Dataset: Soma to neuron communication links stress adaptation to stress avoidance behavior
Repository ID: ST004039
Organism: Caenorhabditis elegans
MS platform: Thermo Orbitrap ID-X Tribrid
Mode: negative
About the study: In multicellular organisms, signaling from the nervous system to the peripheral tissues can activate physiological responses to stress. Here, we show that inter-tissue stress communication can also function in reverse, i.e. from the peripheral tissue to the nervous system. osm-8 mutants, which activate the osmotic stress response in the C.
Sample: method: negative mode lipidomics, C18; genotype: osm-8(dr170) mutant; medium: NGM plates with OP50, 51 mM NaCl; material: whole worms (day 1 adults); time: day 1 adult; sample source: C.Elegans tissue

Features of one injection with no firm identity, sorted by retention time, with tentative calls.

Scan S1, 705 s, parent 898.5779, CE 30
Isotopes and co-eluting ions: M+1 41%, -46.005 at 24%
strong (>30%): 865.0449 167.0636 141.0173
Ion formula probably C46H86NNaO12P-. Another ion of the same compound would help confirm this. (p = 0.58).
Assigned peaks: 141.0173 = C4H6NaO4-

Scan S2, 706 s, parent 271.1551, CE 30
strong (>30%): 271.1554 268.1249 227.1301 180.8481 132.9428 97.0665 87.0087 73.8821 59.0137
Ion formula probably C14H23O5-. The spectrum may be mixed.

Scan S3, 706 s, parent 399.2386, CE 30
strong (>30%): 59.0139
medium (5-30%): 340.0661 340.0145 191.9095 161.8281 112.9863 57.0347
Ion formula probably C21H35O7-. (p = 0.59) The spectrum may be mixed.
Assigned peaks: 57.0347 = C3H5O-; 59.0139 = C2H3O2-

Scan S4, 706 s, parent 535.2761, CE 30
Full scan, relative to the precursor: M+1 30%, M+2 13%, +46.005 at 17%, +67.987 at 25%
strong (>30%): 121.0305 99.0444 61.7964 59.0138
Ion formula probably C25H43O12-. Another ion of the same compound would help confirm this. (p = 0.88).
Assigned peaks: 59.0138 = C2H3O2-; 99.0444 = C5H7O2-

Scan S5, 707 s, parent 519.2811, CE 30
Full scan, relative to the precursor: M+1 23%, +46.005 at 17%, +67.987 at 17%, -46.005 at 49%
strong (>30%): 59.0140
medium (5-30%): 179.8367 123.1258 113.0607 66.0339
Ion formula probably C25H43O11-. A better scan would help confirm this. (p = 0.81).
Assigned peaks: 59.0140 = C2H3O2-; 113.0607 = C6H9O2-

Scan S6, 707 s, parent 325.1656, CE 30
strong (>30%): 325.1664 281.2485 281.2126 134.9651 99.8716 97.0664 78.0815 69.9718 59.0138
Ion formula probably C17H25O6-. Another ion of the same compound would help confirm this. The spectrum may be mixed.

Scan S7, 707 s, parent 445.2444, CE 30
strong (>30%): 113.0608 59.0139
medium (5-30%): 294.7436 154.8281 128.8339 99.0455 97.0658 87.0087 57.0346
Ion formula probably C22H37O9-. (p = 0.75) The spectrum may be mixed.
Assigned peaks: 57.0346 = C3H5O-; 59.0139 = C2H3O2-; 87.0087 = C3H3O3-; 97.0658 = C6H9O-; 99.0455 = C5H7O2-; 113.0608 = C6H9O2-

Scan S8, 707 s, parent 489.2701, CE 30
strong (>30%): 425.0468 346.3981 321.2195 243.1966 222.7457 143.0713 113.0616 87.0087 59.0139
Ion formula probably C24H41O10-. (p = 0.65) The spectrum may be mixed.
Assigned peaks: 59.0139 = C2H3O2-; 87.0087 = C3H3O3-; 113.0616 = C6H9O2-; 143.0713 = C7H11O3-; 243.1966 = C14H27O3-

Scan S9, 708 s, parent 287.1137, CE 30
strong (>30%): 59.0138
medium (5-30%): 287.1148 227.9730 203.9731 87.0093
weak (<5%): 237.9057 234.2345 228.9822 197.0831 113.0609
Ion formula probably C13H19O7-. (p = 0.56) The spectrum may be mixed.
Assigned peaks: 59.0138 = C2H3O2-; 87.0093 = C3H3O3-; 113.0609 = C6H9O2- (C7H10O5 lost); 287.1148 = C13H19O7- precursor

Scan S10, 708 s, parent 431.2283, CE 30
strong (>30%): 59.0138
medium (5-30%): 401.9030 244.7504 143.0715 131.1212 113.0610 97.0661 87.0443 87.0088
Ion formula probably C21H35O9-. (p = 0.85) The spectrum may be mixed.
Assigned peaks: 59.0138 = C2H3O2-; 87.0088 = C3H3O3-; 87.0443 = C4H7O2-; 97.0661 = C6H9O-; 113.0610 = C6H9O2-; 143.0715 = C7H11O3-

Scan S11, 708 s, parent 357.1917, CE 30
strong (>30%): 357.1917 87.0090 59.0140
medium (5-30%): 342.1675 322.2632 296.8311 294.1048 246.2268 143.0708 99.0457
Ion formula probably C18H29O7-. (p = 0.65) The spectrum may be mixed.
Assigned peaks: 59.0140 = C2H3O2-; 87.0090 = C3H3O3-; 99.0457 = C5H7O2-; 143.0708 = C7H11O3-; 342.1675 = C17H26O7-•; 357.1917 = C18H29O7- precursor

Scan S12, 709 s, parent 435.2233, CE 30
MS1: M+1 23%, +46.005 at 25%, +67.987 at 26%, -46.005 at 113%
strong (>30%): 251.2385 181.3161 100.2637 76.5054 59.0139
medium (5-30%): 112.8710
Ion formula probably C20H35O10-. A better scan would help confirm this. (p = 0.88).
Assigned peaks: 59.0139 = C2H3O2-; 251.2385 = C17H31O- (C3H4O9 lost)

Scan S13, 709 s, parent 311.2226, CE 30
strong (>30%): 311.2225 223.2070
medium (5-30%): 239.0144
The ion is C18H31O4-. A better scan would help confirm this. (p = 0.93) The spectrum may be mixed.
Assigned peaks: 223.2070 = C15H27O- (C3H4O3 lost); 311.2225 = C18H31O4- precursor

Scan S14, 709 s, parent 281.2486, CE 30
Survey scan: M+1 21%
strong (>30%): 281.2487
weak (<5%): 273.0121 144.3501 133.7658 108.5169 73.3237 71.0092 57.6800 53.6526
The ion is C18H33O2-. A better scan would help confirm this.

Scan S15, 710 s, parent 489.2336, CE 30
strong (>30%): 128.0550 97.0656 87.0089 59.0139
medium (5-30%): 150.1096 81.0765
Ion formula probably C23H37O11-. A better scan would help confirm this. (p = 0.73) The spectrum may be mixed.
Assigned peaks: 59.0139 = C2H3O2-; 87.0089 = C3H3O3-; 97.0656 = C6H9O-

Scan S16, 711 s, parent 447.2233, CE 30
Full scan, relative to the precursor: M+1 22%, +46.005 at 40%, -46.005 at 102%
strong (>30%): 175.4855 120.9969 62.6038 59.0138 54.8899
The ion is C21H35O10-. A better scan would help confirm this. Much of the strong signal is not assigned to this ion.

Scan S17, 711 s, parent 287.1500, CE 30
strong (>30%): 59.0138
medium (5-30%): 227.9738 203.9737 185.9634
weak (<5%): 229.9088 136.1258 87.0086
Ion formula probably C14H23O6-. (p = 0.57) The spectrum may be mixed.
Assigned peaks: 59.0138 = C2H3O2-; 87.0086 = C3H3O3-

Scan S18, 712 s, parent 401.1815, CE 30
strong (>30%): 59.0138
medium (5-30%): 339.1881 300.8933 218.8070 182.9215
Ion formula probably C19H29O9-. (p = 0.64) The spectrum may be mixed.
Assigned peaks: 59.0138 = C2H3O2-

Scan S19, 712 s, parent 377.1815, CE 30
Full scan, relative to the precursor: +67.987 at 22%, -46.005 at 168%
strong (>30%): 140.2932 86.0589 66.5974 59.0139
Ion formula probably C17H29O9-. A better scan would help confirm this.

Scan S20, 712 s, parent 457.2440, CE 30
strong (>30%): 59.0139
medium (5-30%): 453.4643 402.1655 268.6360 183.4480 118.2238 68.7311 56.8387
Ion formula probably C23H37O9-. A better scan would help confirm this. Much of the strong signal is not assigned to this ion. The spectrum may be mixed.

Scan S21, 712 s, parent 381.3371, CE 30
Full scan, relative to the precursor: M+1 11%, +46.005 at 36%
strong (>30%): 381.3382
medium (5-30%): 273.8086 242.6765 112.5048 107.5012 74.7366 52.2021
Ion formula probably C24H45O3-. A better scan would help confirm this.

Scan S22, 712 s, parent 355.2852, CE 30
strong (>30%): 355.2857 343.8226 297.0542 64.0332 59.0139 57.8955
The ion is C21H39O4-. The spectrum may be mixed.

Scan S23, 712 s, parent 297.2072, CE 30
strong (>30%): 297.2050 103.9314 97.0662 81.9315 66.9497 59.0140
Ion formula probably C17H29O4-. The spectrum may be mixed.

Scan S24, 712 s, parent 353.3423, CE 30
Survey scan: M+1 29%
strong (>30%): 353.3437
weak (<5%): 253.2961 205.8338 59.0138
Ion formula probably C23H45O2-. A better scan would help confirm this.

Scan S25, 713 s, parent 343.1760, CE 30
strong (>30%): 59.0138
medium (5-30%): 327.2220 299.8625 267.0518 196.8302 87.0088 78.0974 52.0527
Ion formula probably C17H27O7-. The spectrum may be mixed.

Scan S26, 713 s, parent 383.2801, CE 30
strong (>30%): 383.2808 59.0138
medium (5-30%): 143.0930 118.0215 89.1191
Ion formula probably C22H39O5-. The spectrum may be mixed.

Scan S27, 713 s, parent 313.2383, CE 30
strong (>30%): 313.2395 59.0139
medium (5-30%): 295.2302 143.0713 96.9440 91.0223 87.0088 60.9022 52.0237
Ion formula probably C18H33O4-. (p = 0.57) The spectrum may be mixed.
Assigned peaks: 59.0139 = C2H3O2-; 87.0088 = C3H3O3-; 143.0713 = C7H11O3- (C11H22O lost); 313.2395 = C18H33O4- precursor

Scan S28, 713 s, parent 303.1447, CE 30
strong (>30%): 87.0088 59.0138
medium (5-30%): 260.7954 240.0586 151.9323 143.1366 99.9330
Ion formula probably C14H23O7-. (p = 0.65) The spectrum may be mixed.
Assigned peaks: 59.0138 = C2H3O2-; 87.0088 = C3H3O3-

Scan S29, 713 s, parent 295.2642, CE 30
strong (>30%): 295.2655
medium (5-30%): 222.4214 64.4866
The ion is C19H35O2-. A better scan would help confirm this. The spectrum may be mixed.

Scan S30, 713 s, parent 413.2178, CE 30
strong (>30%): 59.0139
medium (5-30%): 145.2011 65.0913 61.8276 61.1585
Ion formula probably C21H33O8-. A better scan would help confirm this. (p = 0.76) The spectrum may be mixed.
Assigned peaks: 59.0139 = C2H3O2-

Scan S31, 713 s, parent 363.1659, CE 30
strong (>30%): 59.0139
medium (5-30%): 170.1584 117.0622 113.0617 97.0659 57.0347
Ion formula probably C16H27O9-. (p = 0.62) The spectrum may be mixed.
Assigned peaks: 57.0347 = C3H5O-; 59.0139 = C2H3O2-; 97.0659 = C6H9O-; 113.0617 = C6H9O2-

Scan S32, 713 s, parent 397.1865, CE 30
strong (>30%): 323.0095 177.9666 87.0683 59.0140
The ion is C20H29O8-. Another ion of the same compound would help confirm this. The spectrum may be mixed.

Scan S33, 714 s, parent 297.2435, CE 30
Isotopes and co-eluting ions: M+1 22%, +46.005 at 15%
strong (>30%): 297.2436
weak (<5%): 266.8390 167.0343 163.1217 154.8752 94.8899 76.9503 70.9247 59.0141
Ion formula probably C18H33O3-.

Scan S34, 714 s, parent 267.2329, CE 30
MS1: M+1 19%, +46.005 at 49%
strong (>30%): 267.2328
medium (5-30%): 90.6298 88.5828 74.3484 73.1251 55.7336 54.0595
Ion formula probably C17H31O2-. A better scan would help confirm this.
